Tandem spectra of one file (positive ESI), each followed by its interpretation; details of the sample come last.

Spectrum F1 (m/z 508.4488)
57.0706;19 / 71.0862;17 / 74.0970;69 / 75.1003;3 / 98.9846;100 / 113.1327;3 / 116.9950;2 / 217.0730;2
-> Ranked ion formulas (unconfirmed): C28H63NO4P+, score 0.81. Under C28H63NO4P+: peaks explained: 98.9846 H4O4P+, 74.0970 C4H12N+, 71.0862 C5H11+, 57.0706 C4H9+. Retention 674 s.

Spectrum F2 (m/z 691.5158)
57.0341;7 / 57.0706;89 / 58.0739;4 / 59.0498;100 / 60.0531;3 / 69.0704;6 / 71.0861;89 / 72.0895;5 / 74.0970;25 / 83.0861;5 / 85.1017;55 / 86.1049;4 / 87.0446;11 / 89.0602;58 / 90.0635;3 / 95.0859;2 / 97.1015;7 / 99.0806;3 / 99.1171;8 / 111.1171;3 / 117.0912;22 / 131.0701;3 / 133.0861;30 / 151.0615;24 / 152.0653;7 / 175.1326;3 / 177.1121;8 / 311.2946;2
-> Fragments with one fitting formula: 151.0615 C6H7N4O+, 133.0861 C6H13O3+, 117.0912 C6H13O2+, 99.1171 C7H15+, 97.1015 C7H13+, 89.0602 C4H9O2+, 87.0446 C4H7O2+, 85.1017 C6H13+, 83.0861 C6H11+, 74.0970 C4H12N+, 71.0861 C5H11+, 69.0704 C5H9+, 57.0341 C3H5O+. Retention 669 s.

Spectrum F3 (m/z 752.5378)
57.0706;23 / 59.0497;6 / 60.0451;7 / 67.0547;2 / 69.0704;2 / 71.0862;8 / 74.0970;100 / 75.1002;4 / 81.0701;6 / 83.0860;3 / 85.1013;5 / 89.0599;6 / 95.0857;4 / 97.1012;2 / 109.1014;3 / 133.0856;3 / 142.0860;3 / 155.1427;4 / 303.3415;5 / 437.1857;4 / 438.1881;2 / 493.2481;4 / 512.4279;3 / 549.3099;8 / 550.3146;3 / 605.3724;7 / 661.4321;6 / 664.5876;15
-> Fragments with one fitting formula: 89.0599 C4H9O2+, 81.0701 C6H9+, 74.0970 C4H12N+, 71.0862 C5H11+, 59.0497 C3H7O+. Retention 680 s.

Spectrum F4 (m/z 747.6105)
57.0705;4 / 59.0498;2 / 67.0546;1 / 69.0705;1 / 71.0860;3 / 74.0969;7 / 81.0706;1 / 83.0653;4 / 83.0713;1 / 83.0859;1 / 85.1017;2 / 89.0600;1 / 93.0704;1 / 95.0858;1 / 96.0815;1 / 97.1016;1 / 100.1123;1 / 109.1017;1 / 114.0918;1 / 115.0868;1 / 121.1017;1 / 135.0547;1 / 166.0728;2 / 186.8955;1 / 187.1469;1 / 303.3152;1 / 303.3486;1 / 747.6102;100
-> Fragments with one fitting formula: 166.0728 C6H8N5O+, 121.1017 C9H13+, 115.0868 C5H11N2O+, 114.0918 C6H12NO+, 109.1017 C8H13+, 100.1123 C6H14N+, 97.1016 C7H13+, 96.0815 C6H10N+, 95.0858 C7H11+, 93.0704 C7H9+, 89.0600 C4H9O2+, 85.1017 C6H13+, 83.0859 C6H11+, 81.0706 C6H9+, 74.0969 C4H12N+, 71.0860 C5H11+, 69.0705 C5H9+, 67.0546 C5H7+, 59.0498 C3H7O+, 57.0705 C4H9+. Retention 680 s.

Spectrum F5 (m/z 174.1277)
57.0339;3 / 73.0288;2 / 93.0133;1 / 94.0661;1 C6H8N+ (loss of C6H8) / 104.0709;3 / 115.0559;2 / 118.0651;9 C8H8N+ (loss of C4H8) / 119.0684;2 / 120.0803;1 C8H10N+ (loss of C4H6) / 120.9054;1 / 131.0726;2 / 132.0808;25 C9H10N+ (loss of C3H6) / 133.0847;2 / 144.0803;2 C10H10N+ (loss of C2H6) / 145.0885;5 C10H11N+• / 146.0965;2 C10H12N+ (loss of C2H4) / 148.0967;3 / 158.0961;3 C11H12N+ (loss of CH4) / 159.1037;8 / 174.1277;100 C12H16N+ (precursor)
-> Tentatively 2,2,4-Trimethyl-1,2-dihydroquinoline, CC1=CC(C)(C)Nc2ccccc21 (C12H15N, [M+H]+). This scan alone may not settle the call. Estimated probability 0.53. Retention 668 s.
Structure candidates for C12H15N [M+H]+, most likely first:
2,2,4-Trimethyl-1,2-dihydroquinoline, CC1=CC(C)(C)Nc2ccccc21, p=53%
something else, p=47%

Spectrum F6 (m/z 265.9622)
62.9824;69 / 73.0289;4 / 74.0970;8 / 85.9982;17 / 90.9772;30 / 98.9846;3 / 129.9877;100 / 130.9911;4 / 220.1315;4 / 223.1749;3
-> Likely inorganic or metal-containing ion. Estimated probability 0.80. Retention 682 s.

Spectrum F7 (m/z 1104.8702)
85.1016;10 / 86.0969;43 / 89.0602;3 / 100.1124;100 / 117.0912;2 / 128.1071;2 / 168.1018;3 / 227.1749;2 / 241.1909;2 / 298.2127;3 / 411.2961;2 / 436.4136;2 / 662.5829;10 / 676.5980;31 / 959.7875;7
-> Fragments with one fitting formula: 100.1124 C6H14N+, 86.0969 C5H12N+, 85.1016 C6H13+. Retention 682 s.

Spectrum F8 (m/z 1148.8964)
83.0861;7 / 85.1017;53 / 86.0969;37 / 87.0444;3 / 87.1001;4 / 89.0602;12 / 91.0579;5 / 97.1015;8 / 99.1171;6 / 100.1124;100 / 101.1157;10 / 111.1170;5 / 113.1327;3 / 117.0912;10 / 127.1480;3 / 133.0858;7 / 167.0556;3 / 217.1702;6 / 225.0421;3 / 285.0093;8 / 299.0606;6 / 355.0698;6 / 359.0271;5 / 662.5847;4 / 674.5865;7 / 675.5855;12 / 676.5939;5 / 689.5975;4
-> Fragments with one fitting formula: 117.0912 C6H13O2+, 100.1124 C6H14N+, 99.1171 C7H15+, 97.1015 C7H13+, 89.0602 C4H9O2+, 86.0969 C5H12N+, 85.1017 C6H13+, 83.0861 C6H11+. Retention 678 s.

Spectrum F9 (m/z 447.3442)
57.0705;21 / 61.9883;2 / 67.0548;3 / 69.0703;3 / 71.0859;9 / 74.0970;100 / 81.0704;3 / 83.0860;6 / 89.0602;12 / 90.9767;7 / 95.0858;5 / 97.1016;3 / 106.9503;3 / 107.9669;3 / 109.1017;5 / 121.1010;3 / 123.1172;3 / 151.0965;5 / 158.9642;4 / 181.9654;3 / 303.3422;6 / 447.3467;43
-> Ion formula C26H48NaO4+; adduct and structure open. This ion alone may not settle the call. Much of the strong signal is not assigned to this ion. Retention 692 s.

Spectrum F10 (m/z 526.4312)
57.0704;6 C4H9+ / 69.0704;2 / 71.0860;5 C5H11+ / 74.0970;21 / 85.1015;2 / 87.0443;3 / 89.0601;100 / 90.0632;5 / 97.1012;2 / 129.9877;2 / 133.0860;50 / 134.0890;3 / 177.1119;10 / 303.3162;4 / 327.1994;5
-> Tentative composition C27H60NO8+. Estimated probability 0.62. Retention 677 s.

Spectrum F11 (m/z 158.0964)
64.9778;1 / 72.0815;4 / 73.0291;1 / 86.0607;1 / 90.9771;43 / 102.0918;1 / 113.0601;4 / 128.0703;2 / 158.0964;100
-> Tentative composition C11H12N+. Possibly formed in the source. Retention 668 s.

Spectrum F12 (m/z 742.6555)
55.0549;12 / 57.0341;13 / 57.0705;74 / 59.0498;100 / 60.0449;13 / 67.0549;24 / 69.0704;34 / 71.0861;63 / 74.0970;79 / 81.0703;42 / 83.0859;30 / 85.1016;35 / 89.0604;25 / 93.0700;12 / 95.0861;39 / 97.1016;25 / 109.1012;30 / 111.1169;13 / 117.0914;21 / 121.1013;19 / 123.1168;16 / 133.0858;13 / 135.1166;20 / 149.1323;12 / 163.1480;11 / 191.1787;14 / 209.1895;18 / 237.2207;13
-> Fragments with one fitting formula: 123.1168 C9H15+, 121.1013 C9H13+, 117.0914 C6H13O2+, 111.1169 C8H15+, 109.1012 C8H13+, 97.1016 C7H13+, 95.0861 C7H11+, 93.0700 C7H9+, 89.0604 C4H9O2+, 85.1016 C6H13+, 83.0859 C6H11+, 81.0703 C6H9+, 74.0970 C4H12N+, 71.0861 C5H11+, 69.0704 C5H9+, 67.0549 C5H7+, 60.0449 C2H6NO+, 57.0705 C4H9+, 57.0341 C3H5O+. Retention 683 s.

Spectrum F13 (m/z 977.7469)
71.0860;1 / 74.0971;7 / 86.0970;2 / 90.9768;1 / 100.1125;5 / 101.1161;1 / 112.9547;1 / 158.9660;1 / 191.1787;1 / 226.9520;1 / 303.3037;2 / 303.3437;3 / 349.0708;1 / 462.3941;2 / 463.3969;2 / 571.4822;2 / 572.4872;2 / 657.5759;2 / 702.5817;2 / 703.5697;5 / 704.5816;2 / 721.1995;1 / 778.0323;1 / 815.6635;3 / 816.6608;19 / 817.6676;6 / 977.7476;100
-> Likely siloxane background ion. This scan alone may not settle the call. Estimated probability 0.93. Retention 690 s.

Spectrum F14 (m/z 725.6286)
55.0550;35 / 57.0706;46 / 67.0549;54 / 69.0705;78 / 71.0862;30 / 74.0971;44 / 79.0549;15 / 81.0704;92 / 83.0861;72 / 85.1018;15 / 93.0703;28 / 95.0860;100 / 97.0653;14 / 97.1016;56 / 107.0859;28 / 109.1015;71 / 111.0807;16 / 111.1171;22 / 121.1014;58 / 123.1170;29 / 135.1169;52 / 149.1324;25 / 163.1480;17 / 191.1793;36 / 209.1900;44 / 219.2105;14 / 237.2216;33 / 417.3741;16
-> Fragments with one fitting formula: 135.1169 C10H15+, 123.1170 C9H15+, 121.1014 C9H13+, 111.1171 C8H15+, 111.0807 C7H11O+, 109.1015 C8H13+, 107.0859 C8H11+, 97.1016 C7H13+, 97.0653 C6H9O+, 95.0860 C7H11+, 93.0703 C7H9+, 85.1018 C6H13+, 83.0861 C6H11+, 81.0704 C6H9+, 79.0549 C6H7+, 74.0971 C4H12N+, 71.0862 C5H11+, 69.0705 C5H9+, 67.0549 C5H7+. Retention 680 s.

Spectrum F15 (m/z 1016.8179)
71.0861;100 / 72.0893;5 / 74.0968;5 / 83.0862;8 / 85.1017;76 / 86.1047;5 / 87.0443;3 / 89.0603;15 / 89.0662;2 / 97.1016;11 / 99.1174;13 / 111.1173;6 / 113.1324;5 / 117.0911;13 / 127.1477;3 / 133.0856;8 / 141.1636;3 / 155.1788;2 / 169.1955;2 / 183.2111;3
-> Fragments with one fitting formula: 117.0911 C6H13O2+, 111.1173 C8H15+, 99.1174 C7H15+, 97.1016 C7H13+, 89.0603 C4H9O2+, 85.1017 C6H13+, 83.0862 C6H11+, 71.0861 C5H11+. Retention 681 s.

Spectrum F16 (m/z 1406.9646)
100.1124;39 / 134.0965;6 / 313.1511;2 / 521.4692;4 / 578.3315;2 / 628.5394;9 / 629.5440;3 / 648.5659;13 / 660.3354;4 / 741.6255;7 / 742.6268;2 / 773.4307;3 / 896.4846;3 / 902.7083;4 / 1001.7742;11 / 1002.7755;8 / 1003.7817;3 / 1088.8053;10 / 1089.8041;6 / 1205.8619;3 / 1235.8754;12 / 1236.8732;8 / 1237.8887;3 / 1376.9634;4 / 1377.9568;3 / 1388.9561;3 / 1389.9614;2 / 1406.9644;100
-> Fragments with one fitting formula: 134.0965 C9H12N+, 100.1124 C6H14N+. Retention 682 s.

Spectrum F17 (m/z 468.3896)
57.0707;13 C4H9+ / 62.9822;4 / 69.0703;9 C5H9+ / 71.0859;9 C5H11+ / 74.0971;51 / 81.0700;6 C6H9+ / 83.0859;8 C6H11+ / 89.0602;100 / 90.0636;3 / 90.9768;12 / 95.0857;8 C7H11+ / 97.1012;5 C7H13+ / 102.0915;5 / 107.0850;3 / 109.1013;6 C8H13+ / 111.1166;4 / 123.1163;5 C9H15+ / 129.9877;28 / 133.0861;47 / 158.9636;7 / 177.1116;10 / 197.9753;5 / 226.9506;5 / 265.9633;4 / 283.1745;12 / 395.3341;29 / 396.3387;6 / 397.3489;13
-> Tentative composition C24H54NO7+. Estimated probability 0.77. Retention 667 s.

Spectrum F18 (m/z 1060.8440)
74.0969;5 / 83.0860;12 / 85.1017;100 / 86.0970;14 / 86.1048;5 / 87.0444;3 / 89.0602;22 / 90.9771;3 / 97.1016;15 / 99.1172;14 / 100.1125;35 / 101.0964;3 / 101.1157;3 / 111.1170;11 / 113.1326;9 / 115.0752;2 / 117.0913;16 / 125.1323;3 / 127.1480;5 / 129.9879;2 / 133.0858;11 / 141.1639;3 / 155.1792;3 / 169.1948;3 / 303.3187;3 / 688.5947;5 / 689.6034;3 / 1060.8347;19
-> Fragments with one fitting formula: 117.0913 C6H13O2+, 113.1326 C8H17+, 111.1170 C8H15+, 100.1125 C6H14N+, 99.1172 C7H15+, 97.1016 C7H13+, 89.0602 C4H9O2+, 86.0970 C5H12N+, 85.1017 C6H13+, 83.0860 C6H11+, 74.0969 C4H12N+. Retention 679 s.

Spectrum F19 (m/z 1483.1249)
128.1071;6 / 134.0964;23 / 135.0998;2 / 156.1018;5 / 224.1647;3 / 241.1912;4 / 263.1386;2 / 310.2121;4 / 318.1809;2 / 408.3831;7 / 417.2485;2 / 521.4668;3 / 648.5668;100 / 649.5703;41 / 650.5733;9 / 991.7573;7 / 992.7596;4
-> Fragments with one fitting formula: 134.0964 C9H12N+, 128.1071 C7H14NO+. Retention 687 s.

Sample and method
Source given for the study: environmental samples
MS platform: Q Exactive HF
Preparation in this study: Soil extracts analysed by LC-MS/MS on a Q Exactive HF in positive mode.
Material: forest soil
Method: positive mode LC-MS/MS, Q Exactive HF
Setting: forest
Title: Tuebingen Forest Soil Meta-Metabolome
